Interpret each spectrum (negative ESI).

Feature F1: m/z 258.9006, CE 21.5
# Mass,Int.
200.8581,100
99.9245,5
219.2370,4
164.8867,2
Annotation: Likely inorganic or metal-containing ion. A better scan would help confirm this. Estimated probability 0.78. Elutes at 17.3 min.

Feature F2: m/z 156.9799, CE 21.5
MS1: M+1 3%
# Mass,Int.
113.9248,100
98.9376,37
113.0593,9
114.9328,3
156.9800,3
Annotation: Likely inorganic or metal-containing ion. Estimated probability 0.80. Elutes at 17.4 min.

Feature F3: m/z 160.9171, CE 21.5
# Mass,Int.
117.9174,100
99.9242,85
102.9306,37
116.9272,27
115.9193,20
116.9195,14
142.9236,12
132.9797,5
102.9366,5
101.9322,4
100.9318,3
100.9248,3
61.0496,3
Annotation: Likely inorganic or metal-containing ion. Estimated probability 0.80. The spectrum may be mixed. Elutes at 17.4 min.

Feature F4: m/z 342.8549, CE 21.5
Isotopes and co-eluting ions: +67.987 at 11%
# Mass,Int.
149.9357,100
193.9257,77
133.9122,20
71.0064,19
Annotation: Likely inorganic or metal-containing ion. Estimated probability 0.65. Elutes at 17.4 min.

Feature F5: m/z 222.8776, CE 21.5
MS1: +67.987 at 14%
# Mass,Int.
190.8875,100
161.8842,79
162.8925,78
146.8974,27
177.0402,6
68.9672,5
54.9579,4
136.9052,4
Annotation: Likely inorganic or metal-containing ion. Estimated probability 0.80. Elutes at 17.4 min.

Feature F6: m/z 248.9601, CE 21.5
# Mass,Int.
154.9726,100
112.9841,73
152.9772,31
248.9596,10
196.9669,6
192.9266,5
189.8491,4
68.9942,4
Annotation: Likely inorganic or metal-containing ion. Estimated probability 0.80. Elutes at 17.4 min.

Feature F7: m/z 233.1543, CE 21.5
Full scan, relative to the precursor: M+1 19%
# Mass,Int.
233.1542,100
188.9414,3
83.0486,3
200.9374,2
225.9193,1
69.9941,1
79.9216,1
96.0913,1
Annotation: Likely inorganic or metal-containing ion. A better scan would help confirm this. Estimated probability 0.78. Elutes at 17.4 min.

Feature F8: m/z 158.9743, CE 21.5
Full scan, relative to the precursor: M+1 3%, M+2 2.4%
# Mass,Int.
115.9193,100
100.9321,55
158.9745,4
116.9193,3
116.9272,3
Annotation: Likely inorganic or metal-containing ion. Estimated probability 0.80. Elutes at 17.4 min.

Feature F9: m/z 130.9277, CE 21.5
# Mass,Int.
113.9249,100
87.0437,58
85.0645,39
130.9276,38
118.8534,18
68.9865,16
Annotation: Likely inorganic or metal-containing ion. A better scan would help confirm this. Estimated probability 0.78. The spectrum may be mixed. Elutes at 17.4 min.

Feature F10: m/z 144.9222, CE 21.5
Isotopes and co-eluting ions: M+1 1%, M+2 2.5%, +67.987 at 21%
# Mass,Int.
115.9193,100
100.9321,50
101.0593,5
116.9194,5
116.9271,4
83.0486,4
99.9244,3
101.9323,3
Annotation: Likely inorganic or metal-containing ion. Estimated probability 0.80. Elutes at 17.4 min.

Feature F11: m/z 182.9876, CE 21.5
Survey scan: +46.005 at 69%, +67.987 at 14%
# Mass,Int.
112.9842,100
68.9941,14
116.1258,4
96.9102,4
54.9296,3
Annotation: Likely inorganic or metal-containing ion. A better scan would help confirm this. Estimated probability 0.78. Elutes at 17.4 min.

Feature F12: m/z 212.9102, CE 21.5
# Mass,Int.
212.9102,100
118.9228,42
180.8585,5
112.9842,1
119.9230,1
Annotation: Likely inorganic or metal-containing ion. Estimated probability 0.80. Elutes at 17.4 min.

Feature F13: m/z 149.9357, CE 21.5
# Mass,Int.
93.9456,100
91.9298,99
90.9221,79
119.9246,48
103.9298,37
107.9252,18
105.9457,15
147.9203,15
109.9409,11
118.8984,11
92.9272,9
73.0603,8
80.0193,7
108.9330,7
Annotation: Likely inorganic or metal-containing ion. Estimated probability 0.80. Elutes at 17.4 min.

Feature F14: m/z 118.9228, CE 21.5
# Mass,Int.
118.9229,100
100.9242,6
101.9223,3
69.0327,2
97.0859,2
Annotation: Likely inorganic or metal-containing ion. A better scan would help confirm this. Estimated probability 0.78. Elutes at 17.4 min.

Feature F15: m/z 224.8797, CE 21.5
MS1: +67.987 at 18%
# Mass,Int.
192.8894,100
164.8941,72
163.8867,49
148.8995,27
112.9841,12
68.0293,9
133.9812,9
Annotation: Likely inorganic or metal-containing ion. Estimated probability 0.80. Elutes at 17.4 min.

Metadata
Species: Solanum lycopersicum
Mass spectrometer: Thermo Q Exactive Plus Orbitrap
Strain: Moneymaker
Method: C30 reversed phase, negative mode
Treatment: control (no waterlogging)
Material: roots
Extract: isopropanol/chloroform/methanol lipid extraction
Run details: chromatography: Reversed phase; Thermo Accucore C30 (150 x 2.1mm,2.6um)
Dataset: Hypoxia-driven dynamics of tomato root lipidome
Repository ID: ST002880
